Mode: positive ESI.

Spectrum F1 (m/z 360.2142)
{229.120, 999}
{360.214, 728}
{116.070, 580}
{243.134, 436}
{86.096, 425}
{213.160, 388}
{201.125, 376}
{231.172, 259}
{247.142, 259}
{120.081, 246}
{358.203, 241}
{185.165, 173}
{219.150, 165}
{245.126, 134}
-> Fragment formulas: 243.134 C11H19N2O4+, 213.160 C11H21N2O2+, 201.125 C9H17N2O3+. Best ion formula, uncertain: C16H30N3O6+. It comes off at 2.4 min.
Ranked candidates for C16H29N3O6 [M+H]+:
Val-Glu-Ile, CCC(C)C(NC(=O)C(CCC(=O)O)NC(=O)C(N)C(C)C)C(=O)O: 0.14
Leu-Asp-Ile, CCC(C)C(NC(=O)C(CC(=O)O)NC(=O)C(N)CC(C)C)C(=O)O: 0.07
Val-Glu-Leu, CC(C)CC(NC(=O)C(CCC(=O)O)NC(=O)C(N)C(C)C)C(=O)O: 0.06
Glu-Val-Leu, CC(C)CC(NC(=O)C(NC(=O)C(N)CCC(=O)O)C(C)C)C(=O)O: 0.06
other: 0.67

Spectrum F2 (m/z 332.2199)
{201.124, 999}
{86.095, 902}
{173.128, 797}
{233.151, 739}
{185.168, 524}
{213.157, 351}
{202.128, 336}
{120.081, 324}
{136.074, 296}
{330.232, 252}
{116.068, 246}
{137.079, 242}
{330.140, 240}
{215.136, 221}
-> Fragment formulas: 201.124 C9H17N2O3+, 173.128 C8H17N2O2+, 120.081 C8H10N+. C15H30N3O5+; most likely C15H29N3O5 as [M+H]+. No structure assigned. It comes off at 2.4 min.

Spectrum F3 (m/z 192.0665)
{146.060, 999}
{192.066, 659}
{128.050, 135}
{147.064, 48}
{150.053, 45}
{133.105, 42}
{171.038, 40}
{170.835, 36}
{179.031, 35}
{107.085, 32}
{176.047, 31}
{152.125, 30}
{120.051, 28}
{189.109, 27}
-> Likely (2-oxo-2,3-dihydro-1H-indol-3-yl)acetic acid, O=C(O)CC1C(O)=Nc2ccccc21 (C10H9NO3, [M+H]+). A better scan would help confirm this. It comes off at 2.4 min.
Ranked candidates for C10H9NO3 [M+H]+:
(2-oxo-2,3-dihydro-1H-indol-3-yl)acetic acid, O=C(O)CC1C(O)=Nc2ccccc21: 0.73
4-hydroxy-1,2-dihydroquinoline-2-carboxylic acid, O=C(O)C1C=C(O)c2ccccc2N1: 0.03
other: 0.24

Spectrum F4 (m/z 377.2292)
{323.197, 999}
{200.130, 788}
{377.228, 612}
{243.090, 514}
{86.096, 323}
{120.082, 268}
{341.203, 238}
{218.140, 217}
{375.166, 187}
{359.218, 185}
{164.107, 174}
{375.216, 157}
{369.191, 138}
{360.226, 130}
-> C17H33N2O7+; most likely C17H32N2O7 as [M+H]+. No structure assigned. A better scan would help confirm this. It comes off at 2.4 min.

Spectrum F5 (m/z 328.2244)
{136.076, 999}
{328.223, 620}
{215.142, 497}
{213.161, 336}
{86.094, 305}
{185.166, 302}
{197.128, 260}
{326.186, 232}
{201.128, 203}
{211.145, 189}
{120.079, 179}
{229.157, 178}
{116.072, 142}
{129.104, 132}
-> Fragment formulas: 213.161 C11H21N2O2+, 197.128 C10H17N2O2+, 185.166 C10H21N2O+, 136.076 C8H10NO+. Best ion formula, uncertain: C16H30N3O4+. It comes off at 2.4 min.

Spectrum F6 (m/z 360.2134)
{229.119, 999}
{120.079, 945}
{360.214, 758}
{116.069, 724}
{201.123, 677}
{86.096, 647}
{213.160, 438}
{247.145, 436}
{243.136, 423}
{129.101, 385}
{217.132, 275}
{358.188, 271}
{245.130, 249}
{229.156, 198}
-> C16H30N3O6+; most likely C16H29N3O6 as [M+H]+. No structure assigned. A better scan would help confirm this. It comes off at 2.4 min.

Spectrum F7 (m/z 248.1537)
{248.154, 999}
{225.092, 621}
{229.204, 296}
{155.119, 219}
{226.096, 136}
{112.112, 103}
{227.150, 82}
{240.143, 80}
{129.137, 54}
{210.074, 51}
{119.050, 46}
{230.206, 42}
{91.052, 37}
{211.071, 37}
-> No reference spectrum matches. No formula scored well. By mass alone: 155.119 C8H15N2O+, 112.112 C7H14N+. It comes off at 2.4 min.

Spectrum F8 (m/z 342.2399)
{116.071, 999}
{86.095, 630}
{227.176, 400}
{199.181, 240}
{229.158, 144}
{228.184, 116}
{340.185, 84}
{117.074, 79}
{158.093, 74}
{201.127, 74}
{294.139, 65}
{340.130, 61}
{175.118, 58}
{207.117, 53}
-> Peaks explained: 227.176 C12H23N2O2+, 199.181 C11H23N2O+, 116.071 C5H10NO2+. C17H32N3O4+; most likely C17H31N3O4 as [M+H]+. No structure assigned. It comes off at 2.4 min.
Ranked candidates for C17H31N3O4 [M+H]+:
Ile-Ile-Pro, CCC(C)C(N)C(=O)NC(C(=O)N1CCCC1C(=O)O)C(C)CC: 0.18
Leu-Ile-Pro, CCC(C)C(NC(=O)C(N)CC(C)C)C(=O)N1CCCC1C(=O)O: 0.17
Ile-Leu-Pro, CCC(C)C(N)C(=O)NC(CC(C)C)C(=O)N1CCCC1C(=O)O: 0.16
Leu-Leu-Pro, CC(C)CC(N)C(=O)NC(CC(C)C)C(=O)N1CCCC1C(=O)O: 0.14
other: 0.35

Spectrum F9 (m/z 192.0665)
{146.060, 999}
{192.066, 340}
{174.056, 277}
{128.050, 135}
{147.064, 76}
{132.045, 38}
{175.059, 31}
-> Fragment formulas: 174.056 C10H8NO2+, 146.060 C9H8NO+. Likely (2-oxo-2,3-dihydro-1H-indol-3-yl)acetic acid, O=C(O)CC1C(O)=Nc2ccccc21 (C10H9NO3, [M+H]+). Class: Indoles and derivatives. It comes off at 2.4 min.
Ranked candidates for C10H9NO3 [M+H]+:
(2-oxo-2,3-dihydro-1H-indol-3-yl)acetic acid, O=C(O)CC1C(O)=Nc2ccccc21: 0.78
4-hydroxy-1,2-dihydroquinoline-2-carboxylic acid, O=C(O)C1C=C(O)c2ccccc2N1: 0.03
other: 0.19

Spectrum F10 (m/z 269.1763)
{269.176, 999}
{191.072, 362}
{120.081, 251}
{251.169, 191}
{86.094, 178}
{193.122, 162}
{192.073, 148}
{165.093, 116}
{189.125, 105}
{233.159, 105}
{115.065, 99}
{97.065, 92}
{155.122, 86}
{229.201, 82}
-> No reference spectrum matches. No formula scored well. By mass alone: 120.081 C8H10N+, 97.065 C6H9O+. Commonly read as 120.081 (phenylalanine immonium), though other structures fit. It comes off at 2.4 min.

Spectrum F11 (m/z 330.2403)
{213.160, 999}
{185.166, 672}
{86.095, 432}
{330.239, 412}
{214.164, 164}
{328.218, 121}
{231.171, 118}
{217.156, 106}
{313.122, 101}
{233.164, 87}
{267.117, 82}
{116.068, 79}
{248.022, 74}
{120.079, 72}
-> C16H32N3O4+; most likely C16H31N3O4 as [M+H]+. No structure assigned. A better scan would help confirm this. It comes off at 2.5 min.
Ranked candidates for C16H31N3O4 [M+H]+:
Ile-Val-Val, CCC(C)C(N)C(=O)NC(C(=O)NC(C(=O)O)C(C)C)C(C)C: 0.22
Leu-Val-Val, CC(C)CC(N)C(=O)NC(C(=O)NC(C(=O)O)C(C)C)C(C)C: 0.09
Val-Ile-Val, CCC(C)C(NC(=O)C(N)C(C)C)C(=O)NC(C(=O)O)C(C)C: 0.06
Val-Leu-Val, CC(C)CC(NC(=O)C(N)C(C)C)C(=O)NC(C(=O)O)C(C)C: 0.04
other: 0.59

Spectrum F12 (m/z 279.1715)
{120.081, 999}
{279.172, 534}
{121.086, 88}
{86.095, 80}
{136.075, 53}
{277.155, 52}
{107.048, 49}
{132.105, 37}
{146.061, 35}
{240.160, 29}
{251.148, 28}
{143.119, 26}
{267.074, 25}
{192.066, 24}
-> Tentatively H-Phe-Leu-OH, CC(C)CC(NC(=O)C(N)Cc1ccccc1)C(=O)O or a related isomer (C15H22N2O3, [M+H]+). It comes off at 2.5 min.

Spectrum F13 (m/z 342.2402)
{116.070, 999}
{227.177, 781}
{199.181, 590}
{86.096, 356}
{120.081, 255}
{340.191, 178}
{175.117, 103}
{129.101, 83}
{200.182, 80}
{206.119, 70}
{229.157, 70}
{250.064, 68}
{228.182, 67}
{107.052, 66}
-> Peaks explained: 227.177 C12H23N2O2+, 199.181 C11H23N2O+, 116.070 C5H10NO2+. C17H32N3O4+; most likely C17H31N3O4 as [M+H]+. No structure assigned. It comes off at 2.5 min.
Ranked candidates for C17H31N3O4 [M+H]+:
Ile-Ile-Pro, CCC(C)C(N)C(=O)NC(C(=O)N1CCCC1C(=O)O)C(C)CC: 0.19
Ile-Leu-Pro, CCC(C)C(N)C(=O)NC(CC(C)C)C(=O)N1CCCC1C(=O)O: 0.16
Leu-Ile-Pro, CCC(C)C(NC(=O)C(N)CC(C)C)C(=O)N1CCCC1C(=O)O: 0.15
Leu-Leu-Pro, CC(C)CC(N)C(=O)NC(CC(C)C)C(=O)N1CCCC1C(=O)O: 0.14
other: 0.36

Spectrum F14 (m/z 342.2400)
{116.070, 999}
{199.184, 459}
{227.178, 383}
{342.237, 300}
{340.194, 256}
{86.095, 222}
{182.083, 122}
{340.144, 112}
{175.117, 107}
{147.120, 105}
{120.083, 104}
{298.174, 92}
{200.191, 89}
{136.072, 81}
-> The ion is C17H32N3O4+. A better scan would help confirm this. It comes off at 2.5 min.

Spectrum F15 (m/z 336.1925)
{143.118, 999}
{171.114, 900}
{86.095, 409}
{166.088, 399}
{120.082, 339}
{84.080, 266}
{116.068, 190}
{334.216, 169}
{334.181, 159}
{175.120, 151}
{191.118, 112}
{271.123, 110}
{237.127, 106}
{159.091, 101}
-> Best ion formula, uncertain: C17H26N3O4+. A better scan would help confirm this. It comes off at 2.5 min.

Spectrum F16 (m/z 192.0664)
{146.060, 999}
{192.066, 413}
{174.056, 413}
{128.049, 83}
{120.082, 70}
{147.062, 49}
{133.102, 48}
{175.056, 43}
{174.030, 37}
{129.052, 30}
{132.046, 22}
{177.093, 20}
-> C10H10NO3+; most likely C10H9NO3 as [M+H]+. No structure assigned. A better scan would help confirm this. It comes off at 2.5 min.
Ranked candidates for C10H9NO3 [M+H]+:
(2-oxo-2,3-dihydro-1H-indol-3-yl)acetic acid, O=C(O)CC1C(O)=Nc2ccccc21: 0.35
other: 0.65

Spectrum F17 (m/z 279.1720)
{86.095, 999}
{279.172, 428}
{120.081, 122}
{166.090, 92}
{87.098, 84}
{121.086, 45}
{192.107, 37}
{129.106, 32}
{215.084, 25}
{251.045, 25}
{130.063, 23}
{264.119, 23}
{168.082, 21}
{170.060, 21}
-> The ion is C15H23N2O3+. A better scan would help confirm this. It comes off at 2.5 min.

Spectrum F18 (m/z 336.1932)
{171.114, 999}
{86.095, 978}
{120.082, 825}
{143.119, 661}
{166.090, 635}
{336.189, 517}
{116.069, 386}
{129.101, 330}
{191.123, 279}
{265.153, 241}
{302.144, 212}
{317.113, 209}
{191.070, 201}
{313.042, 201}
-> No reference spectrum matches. No formula scored well. By mass alone: 143.119 C7H15N2O+. It comes off at 2.5 min.

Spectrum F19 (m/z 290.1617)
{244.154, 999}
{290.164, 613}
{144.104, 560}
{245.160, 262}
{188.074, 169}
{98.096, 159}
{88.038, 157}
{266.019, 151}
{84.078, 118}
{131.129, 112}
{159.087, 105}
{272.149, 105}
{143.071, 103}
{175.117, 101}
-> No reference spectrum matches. No formula scored well. Losses from the precursor: C6H10O4 to 144.104. By mass alone: 143.071 C7H11O3+, 131.129 C5H15N4+, 98.096 C6H12N+. It comes off at 2.5 min.

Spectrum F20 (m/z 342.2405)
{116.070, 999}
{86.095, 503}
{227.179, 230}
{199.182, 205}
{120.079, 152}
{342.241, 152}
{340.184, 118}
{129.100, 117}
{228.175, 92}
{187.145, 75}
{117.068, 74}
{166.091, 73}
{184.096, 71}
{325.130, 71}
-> The ion is C17H32N3O4+. A better scan would help confirm this. It comes off at 2.6 min.

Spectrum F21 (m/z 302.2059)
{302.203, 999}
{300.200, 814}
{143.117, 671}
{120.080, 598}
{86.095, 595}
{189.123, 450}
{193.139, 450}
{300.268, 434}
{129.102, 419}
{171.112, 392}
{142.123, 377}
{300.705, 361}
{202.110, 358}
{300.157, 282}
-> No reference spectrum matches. No formula scored well. By mass alone: 142.123 C8H16NO+. It comes off at 2.6 min.

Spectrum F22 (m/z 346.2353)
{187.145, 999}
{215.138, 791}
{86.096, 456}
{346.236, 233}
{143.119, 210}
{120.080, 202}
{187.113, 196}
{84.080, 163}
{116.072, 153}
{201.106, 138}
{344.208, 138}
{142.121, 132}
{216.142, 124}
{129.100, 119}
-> C16H32N3O5+; most likely C16H31N3O5 as [M+H]+. No structure assigned. A better scan would help confirm this. It comes off at 2.6 min.

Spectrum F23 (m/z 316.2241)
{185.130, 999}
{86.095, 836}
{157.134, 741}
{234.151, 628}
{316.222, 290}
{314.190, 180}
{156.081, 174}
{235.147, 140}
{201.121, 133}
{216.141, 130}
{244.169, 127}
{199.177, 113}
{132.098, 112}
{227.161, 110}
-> Best ion formula, uncertain: C15H30N3O4+. A better scan would help confirm this. It comes off at 2.6 min.

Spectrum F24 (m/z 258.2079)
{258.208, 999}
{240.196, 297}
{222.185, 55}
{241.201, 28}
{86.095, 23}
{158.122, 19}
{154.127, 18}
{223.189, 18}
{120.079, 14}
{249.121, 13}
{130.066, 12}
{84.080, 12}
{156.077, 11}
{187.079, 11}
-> Fragments: 240.196 C14H26NO2+, 222.185 C14H24NO+. C14H28NO3+; most likely C14H27NO3 as [M+H]+. No structure assigned. It comes off at 2.6 min.

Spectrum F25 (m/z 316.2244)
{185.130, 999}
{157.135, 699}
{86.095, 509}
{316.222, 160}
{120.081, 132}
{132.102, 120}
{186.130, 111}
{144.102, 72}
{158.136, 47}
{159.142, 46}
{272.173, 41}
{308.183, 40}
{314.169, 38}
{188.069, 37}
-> Best ion formula, uncertain: C15H30N3O4+. A better scan would help confirm this. It comes off at 2.6 min.

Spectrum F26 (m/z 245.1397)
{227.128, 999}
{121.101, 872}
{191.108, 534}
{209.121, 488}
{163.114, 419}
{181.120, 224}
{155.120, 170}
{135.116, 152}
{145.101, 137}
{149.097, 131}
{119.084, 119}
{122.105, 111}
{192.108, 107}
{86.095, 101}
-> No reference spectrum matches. No formula scored well. Losses from the precursor: H2O to 227.128, 3 H2O to 191.108. By mass alone: 121.101 C9H13+. It comes off at 2.6 min.

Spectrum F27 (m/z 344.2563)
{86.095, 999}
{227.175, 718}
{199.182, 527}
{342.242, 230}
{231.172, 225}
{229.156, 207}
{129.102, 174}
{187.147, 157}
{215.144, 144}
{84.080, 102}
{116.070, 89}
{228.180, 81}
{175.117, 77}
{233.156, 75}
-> Best ion formula, uncertain: C17H34N3O4+. A better scan would help confirm this. It comes off at 2.6 min.

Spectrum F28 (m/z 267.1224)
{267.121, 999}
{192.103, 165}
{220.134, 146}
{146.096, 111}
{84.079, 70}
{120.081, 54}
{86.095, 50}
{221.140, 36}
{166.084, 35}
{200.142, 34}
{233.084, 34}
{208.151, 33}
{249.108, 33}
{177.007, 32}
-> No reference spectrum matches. No formula scored well. By mass alone: 146.096 C10H12N+, 120.081 C8H10N+. Commonly read as 120.081 (phenylalanine immonium), though other structures fit. It comes off at 2.6 min.

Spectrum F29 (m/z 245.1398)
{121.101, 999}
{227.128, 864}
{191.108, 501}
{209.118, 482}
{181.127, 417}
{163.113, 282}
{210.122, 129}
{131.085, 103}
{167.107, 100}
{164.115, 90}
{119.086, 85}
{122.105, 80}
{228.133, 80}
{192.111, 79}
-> Best ion formula, uncertain: C12H21O5+. A better scan would help confirm this. It comes off at 2.6 min.

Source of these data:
Sample origin: Mus musculus
Acquired on: maXis
Preparation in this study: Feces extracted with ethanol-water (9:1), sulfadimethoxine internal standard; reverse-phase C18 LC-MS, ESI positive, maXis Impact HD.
Strain: C57Bl/6
Genotype: Iga knockout
Time: 6 months
Health: no IgA
Antibiotics: none
Treatment: normal chow diet
Method: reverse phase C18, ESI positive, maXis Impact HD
Extract: ethanol-water (9:1)
Material: feces
Dataset: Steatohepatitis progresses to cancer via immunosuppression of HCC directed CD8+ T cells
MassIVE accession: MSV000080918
